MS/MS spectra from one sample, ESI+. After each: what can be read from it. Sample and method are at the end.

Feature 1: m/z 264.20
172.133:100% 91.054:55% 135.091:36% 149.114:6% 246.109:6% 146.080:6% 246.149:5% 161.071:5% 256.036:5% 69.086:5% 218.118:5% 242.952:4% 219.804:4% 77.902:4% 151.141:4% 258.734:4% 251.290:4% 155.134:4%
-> Not annotated. tR 252 s.

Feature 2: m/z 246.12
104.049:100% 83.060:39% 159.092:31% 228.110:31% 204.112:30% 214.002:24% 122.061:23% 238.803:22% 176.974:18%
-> Not annotated. tR 243 s.

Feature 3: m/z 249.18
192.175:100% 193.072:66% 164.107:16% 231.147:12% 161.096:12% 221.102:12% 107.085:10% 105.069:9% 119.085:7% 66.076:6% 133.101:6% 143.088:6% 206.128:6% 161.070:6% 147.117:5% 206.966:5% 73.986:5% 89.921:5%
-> Not annotated. tR 266 s.

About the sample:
Acquired on: LTQ Orbitrap XL
Study design: Non-target screening of polar organic contaminants in Swiss wastewater effluent using high resolution MS/MS.
Preparation in this study: LC-HRMS/MS on LTQ Orbitrap XL, positive electrospray ionization mode.
Sample: material: wastewater effluent; method: positive mode, LTQ Orbitrap XL
Study: Characterising Swiss Wastewater with HR-MS/MS 2014
